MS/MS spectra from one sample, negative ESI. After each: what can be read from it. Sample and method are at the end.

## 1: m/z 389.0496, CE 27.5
# M 5-30%
96.9604; 99.0453 [C5H7O2-]; 101.0243 [C4H5O3-]; 113.0247 [C5H5O3-]
# S >30%
59.0138 [C2H3O2-]; 71.0139 [C3H3O2-]; 78.9592 [O3P-]; 85.0296 [C4H5O2-]; 89.0246 [C3H5O3-]; 96.9697 [H2O4P-]; 111.0090 [C5H3O3-]; 127.0404 [C6H7O3-]; 129.0195 [C5H5O4-]; 291.0728 [C11H15O9-]
Call: Ion C11H18O13P-, likely [M-H]- of C11H19O13P; structure open. Estimated probability 0.86.

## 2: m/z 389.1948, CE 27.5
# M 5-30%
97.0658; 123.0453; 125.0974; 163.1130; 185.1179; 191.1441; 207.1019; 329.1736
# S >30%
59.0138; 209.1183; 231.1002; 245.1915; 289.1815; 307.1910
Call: Mass differences fit C2H4O2 to 329.1736. Low-mass fragments fit 163.1130 C11H15O-, 125.0974 C8H13O-, 123.0453 C7H7O2-, 97.0658 C6H9O-, 59.0138 C2H3O2-.

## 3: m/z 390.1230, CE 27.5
# W <5%
87.0088 [C3H3O3-]; 157.0772; 228.1319
# M 5-30%
73.0296 [C3H5O2-]; 83.0139 [C4H3O2-]; 85.0296 [C4H5O2-]; 89.0245 [C3H5O3-]; 113.0246 [C5H5O3-]; 119.0351 [C4H7O4-]; 161.0449
# S >30%
59.0138 [C2H3O2-]; 71.0139 [C3H3O2-]; 101.0245 [C4H5O3-]; 390.1230 [C16H24NO8S- precursor]
Call: Tentative composition C16H24NO8S-. Estimated probability 0.60.

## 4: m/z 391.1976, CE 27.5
# W <5%
71.0137
# S >30%
59.0138 [C2H3O2-]
Call: Ion C18H31O9-, likely [M-H]- of C18H32O9; structure open. Estimated probability 0.78.

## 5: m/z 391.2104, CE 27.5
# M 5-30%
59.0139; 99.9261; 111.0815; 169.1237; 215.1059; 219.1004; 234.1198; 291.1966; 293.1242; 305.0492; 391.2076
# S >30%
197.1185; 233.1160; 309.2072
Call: Low-mass fragments fit 169.1237 C10H17O2-, 111.0815 C7H11O-, 59.0139 C2H3O2-.

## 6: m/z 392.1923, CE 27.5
# M 5-30%
83.0139 [C4H3O2-]; 99.0089 [C4H3O3-]; 113.0247 [C5H5O3-]; 119.0348 [C4H7O4-]; 161.0457 [C6H9O5-]; 350.1902; 392.1956 [C17H30NO9- precursor]
# S >30%
59.0139 [C2H3O2-]; 71.0139 [C3H3O2-]; 73.0295 [C3H5O2-]; 85.0296 [C4H5O2-]; 89.0246 [C3H5O3-]; 101.0246 [C4H5O3-]; 261.1345 [C12H21O6-]
Call: Ion C17H30NO9-, likely [M-H]- of C17H31NO9; structure open. Estimated probability 0.84.

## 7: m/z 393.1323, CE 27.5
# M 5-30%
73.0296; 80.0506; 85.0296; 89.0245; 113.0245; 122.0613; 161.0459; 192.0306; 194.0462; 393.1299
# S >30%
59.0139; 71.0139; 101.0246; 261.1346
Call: Low-mass fragments fit 161.0459 C6H9O5-, 122.0613 C7H8NO-, 113.0245 C5H5O3-, 101.0246 C4H5O3-, 89.0245 C3H5O3-, 85.0296 C4H5O2-, 80.0506 C5H6N-, 73.0296 C3H5O2-, 71.0139 C3H3O2-, 59.0139 C2H3O2-. Possible markers: 161.0459 (hexose fragment), 113.0245 (hexuronic acid or hexose fragment), 89.0245 (lactate).

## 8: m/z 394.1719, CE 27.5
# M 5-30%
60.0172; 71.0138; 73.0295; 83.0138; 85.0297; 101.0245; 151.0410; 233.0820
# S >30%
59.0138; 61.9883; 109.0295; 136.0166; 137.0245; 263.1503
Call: Low-mass fragments fit 109.0295 C6H5O2-, 101.0245 C4H5O3-, 85.0297 C4H5O2-, 83.0138 C4H3O2-, 73.0295 C3H5O2-, 71.0138 C3H3O2-, 59.0138 C2H3O2-.

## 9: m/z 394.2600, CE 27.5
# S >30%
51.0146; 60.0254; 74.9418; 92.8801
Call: Tentative composition C22H36NO5-. Some main peaks are unassigned, so the spectrum may be mixed.

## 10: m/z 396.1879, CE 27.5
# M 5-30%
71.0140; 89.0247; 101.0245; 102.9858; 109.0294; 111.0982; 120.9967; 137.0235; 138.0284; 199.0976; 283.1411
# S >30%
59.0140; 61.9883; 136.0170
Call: Low-mass fragments fit 109.0294 C6H5O2-, 101.0245 C4H5O3-, 89.0247 C3H5O3-, 71.0140 C3H3O2-, 59.0140 C2H3O2-.

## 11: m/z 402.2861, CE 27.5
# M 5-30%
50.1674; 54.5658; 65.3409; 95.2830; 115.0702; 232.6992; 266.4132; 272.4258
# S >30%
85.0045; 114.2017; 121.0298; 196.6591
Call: Tentative composition C21H40NO6-. Some main peaks are unassigned, so the spectrum may be mixed.

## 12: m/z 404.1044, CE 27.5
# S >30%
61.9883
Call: Tentative composition C12H22NO14-. Estimated probability 0.51.

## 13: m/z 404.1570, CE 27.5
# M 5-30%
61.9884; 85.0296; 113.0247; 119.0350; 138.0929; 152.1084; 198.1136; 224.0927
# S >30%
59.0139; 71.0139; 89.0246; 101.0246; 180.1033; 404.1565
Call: Candidate ion formulas, none certain: C17H26NO10- (score 0.87, explains 97%). Under C17H26NO10-: fragments: 224.0927 C11H14NO4-, 198.1136 C10H16NO3-, 180.1033 C10H14NO2-, 152.1084 C9H14NO-, 138.0929 C8H12NO-, 119.0350 C4H7O4-, 113.0247 C5H5O3-, 101.0246 C4H5O3-, 89.0246 C3H5O3-, 85.0296 C4H5O2-, 71.0139 C3H3O2-, 59.0139 C2H3O2-.

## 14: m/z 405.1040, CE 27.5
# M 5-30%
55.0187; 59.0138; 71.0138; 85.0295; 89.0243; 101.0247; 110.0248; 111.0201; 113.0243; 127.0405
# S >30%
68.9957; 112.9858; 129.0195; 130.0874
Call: Tentative composition C16H21O12-. Some main peaks are unassigned, so the spectrum may be mixed.

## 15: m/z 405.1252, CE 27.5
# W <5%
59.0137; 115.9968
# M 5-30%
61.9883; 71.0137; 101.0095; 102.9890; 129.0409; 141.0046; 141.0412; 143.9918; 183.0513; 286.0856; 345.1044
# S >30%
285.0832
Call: Mass differences fit C2H4O2 to 345.1044. Low-mass fragments fit 71.0137 C3H3O2-.

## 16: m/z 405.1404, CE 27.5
# M 5-30%
78.9591; 85.0297 [C4H5O2-]; 89.0245 [C3H5O3-]; 96.9600; 101.0247 [C4H5O3-]; 119.0354 [C4H7O4-]; 122.8940; 231.1088; 323.1347 [C13H23O9-]; 345.1054
# S >30%
59.0139 [C2H3O2-]; 61.9884; 71.0138 [C3H3O2-]; 113.0245 [C5H5O3-]
Call: The ion is C17H25O11-. Estimated probability 0.98.

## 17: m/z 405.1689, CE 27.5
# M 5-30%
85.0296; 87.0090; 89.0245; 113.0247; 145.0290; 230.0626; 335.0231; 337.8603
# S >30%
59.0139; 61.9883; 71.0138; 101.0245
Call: Low-mass fragments fit 113.0247 C5H5O3-, 101.0245 C4H5O3-, 89.0245 C3H5O3-, 87.0090 C3H3O3-, 85.0296 C4H5O2-, 71.0138 C3H3O2-, 59.0139 C2H3O2-. Possible markers: 113.0247 (hexuronic acid or hexose fragment), 89.0245 (lactate).

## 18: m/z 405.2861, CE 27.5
# W <5%
271.2270
# S >30%
59.0139 [C2H3O2-]
Call: Tentative composition C21H41O7-. Estimated probability 0.85.

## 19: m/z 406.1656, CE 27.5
# M 5-30%
58.0298 [C2H4NO-]; 59.0138 [C2H3O2-]; 86.0248 [C3H4NO2-]; 99.0565 [C4H7N2O-]; 133.0694 [C6H13OS-]; 146.0459 [C5H8NO4-]; 179.0459 [C8H7N2O3-]; 210.0885 [C9H12N3O3-]
# S >30%
74.0248 [C2H4NO2-]; 128.0355 [C5H6NO3-]; 143.0463 [C5H7N2O3-]; 254.0782 [C10H12N3O5-]; 272.0889 [C10H14N3O6-]; 406.1658 [C16H28N3O7S- precursor]
Call: [M-H]- of C16H29N3O7S; a weak lead is CCCCCC(O)SCC(NC(=O)CCC(N)C(=O)O)C(=O)NCC(=O)O or something close to it. Likely class: Carboxylic acids and derivatives. Estimated probability 0.52.

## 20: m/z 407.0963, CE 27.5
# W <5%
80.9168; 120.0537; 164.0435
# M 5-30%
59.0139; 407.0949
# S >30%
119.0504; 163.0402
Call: Candidate ion formulas, none certain: C12H24O13P- (score 0.42, explains 79%); C23H19O5S- (score 0.13, explains 79%). Low-mass fragments fit 59.0139 C2H3O2-.

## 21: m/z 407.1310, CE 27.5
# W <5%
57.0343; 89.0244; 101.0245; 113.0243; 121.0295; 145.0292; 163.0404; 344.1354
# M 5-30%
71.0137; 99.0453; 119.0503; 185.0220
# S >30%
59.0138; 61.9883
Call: Low-mass fragments fit 99.0453 C5H7O2-, 71.0137 C3H3O2-, 59.0138 C2H3O2-.

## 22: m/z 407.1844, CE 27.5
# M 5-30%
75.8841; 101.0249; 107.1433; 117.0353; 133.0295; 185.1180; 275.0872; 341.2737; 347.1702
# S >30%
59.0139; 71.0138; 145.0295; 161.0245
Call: Low-mass fragments fit 101.0249 C4H5O3-, 71.0138 C3H3O2-, 59.0139 C2H3O2-.

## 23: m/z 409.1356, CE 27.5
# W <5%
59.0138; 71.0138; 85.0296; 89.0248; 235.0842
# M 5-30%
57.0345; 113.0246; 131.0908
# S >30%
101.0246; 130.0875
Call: Candidate ion formulas, none certain: C17H21N4O8- (score 0.10, explains 86%). Low-mass fragments fit 130.0875 C6H12NO2-, 113.0246 C5H5O3-, 101.0246 C4H5O3-, 57.0345 C3H5O-.

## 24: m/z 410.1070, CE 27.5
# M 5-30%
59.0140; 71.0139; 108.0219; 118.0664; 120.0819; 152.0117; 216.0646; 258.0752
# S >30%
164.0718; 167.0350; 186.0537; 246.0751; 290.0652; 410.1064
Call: Candidate ion formulas, none certain: C11H25NO13P- (score 0.59, explains 94%). Under C11H25NO13P-: fragment formulas: 290.0652 C7H17NO9P-, 258.0752 C7H17NO7P-, 246.0751 C6H17NO7P-, 216.0646 C5H15NO6P-, 186.0537 C4H13NO5P-, 167.0350 C8H7O4-, 164.0718 C9H10NO2-, 152.0117 C3H7NO4P-, 120.0819 C8H10N-, 118.0664 C8H8N-, 71.0139 C3H3O2-, 59.0140 C2H3O2-.

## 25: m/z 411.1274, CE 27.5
# W <5%
89.0245 [C3H5O3-]
# M 5-30%
59.0139 [C2H3O2- acetate or sugar cross-ring ion]; 69.0225; 71.0139 [C3H3O2-]; 72.0091 [C2H2NO2-]; 74.0248 [C2H4NO2- glycinate]; 85.0296 [C4H5O2-]; 100.0041 [C3H2NO3-]; 101.0245 [C4H5O3-]; 113.0247 [C5H5O3-]; 144.0304 [C5H6NO4-]; 161.0456 [C6H9O5-]; 279.1451
# S >30%
118.0512 [C4H8NO3-]
Call: [M-H]- of C15H20N6O8, probably N6-Threonylcarbamoyladenosine, CC(O)C(NC(=O)Nc1ncnc2c1ncn2C1OC(CO)C(O)C1O)C(=O)O. Estimated probability 0.80.
Candidates for C15H20N6O8 [M-H]-, with the chance of each: N6-Threonylcarbamoyladenosine, CC(O)C(NC(=O)Nc1ncnc2c1ncn2C1OC(CO)C(O)C1O)C(=O)O (0.80) | something else (0.20)

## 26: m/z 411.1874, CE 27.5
# M 5-30%
59.0137 [C2H3O2-]; 61.9883; 71.0138 [C3H3O2-]; 85.0297 [C4H5O2-]; 89.0244 [C3H5O3-]; 101.0245 [C4H5O3-]; 123.0450 [C7H7O2-]; 148.9103; 168.0380; 329.0886
# S >30%
108.0221 [C6H4O2-•]; 113.0246 [C5H5O3-]; 152.0117 [C7H4O4-•]; 167.0349 [C8H7O4-]
Call: Tentative composition C17H31O11-. Estimated probability 0.81.

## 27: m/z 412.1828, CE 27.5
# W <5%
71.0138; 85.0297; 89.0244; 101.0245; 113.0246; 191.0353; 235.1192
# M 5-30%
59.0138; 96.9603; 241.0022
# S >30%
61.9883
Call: Candidate ion formulas, none certain: C16H30NO11- (score 0.87, explains 78%). Under C16H30NO11-: peaks explained: 191.0353 C10H7O4-, 101.0245 C4H5O3-, 71.0138 C3H3O2-, 59.0138 C2H3O2-.

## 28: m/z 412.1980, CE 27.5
# S >30%
59.0138 [C2H3O2-]; 89.0245 [C3H5O3-]; 186.2312; 336.9656
Call: Tentative composition C20H30NO8-. Estimated probability 0.51.
Candidates for C19H29NO6 [M+HCOO]-, with the chance of each: CC(=O)OCC12CCC(C)=CC1OC1C(NCCO)C(O)C2(C)C12CO2 (0.10) | something else (0.90)

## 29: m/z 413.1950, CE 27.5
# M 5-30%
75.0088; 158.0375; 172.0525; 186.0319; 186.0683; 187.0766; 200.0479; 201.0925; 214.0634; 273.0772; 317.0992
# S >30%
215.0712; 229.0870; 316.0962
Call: Low-mass fragments fit 75.0088 C2H3O3-.

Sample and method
Source given for the study: Lygodium japonicum
Mass spectrometer: Q Exactive
Data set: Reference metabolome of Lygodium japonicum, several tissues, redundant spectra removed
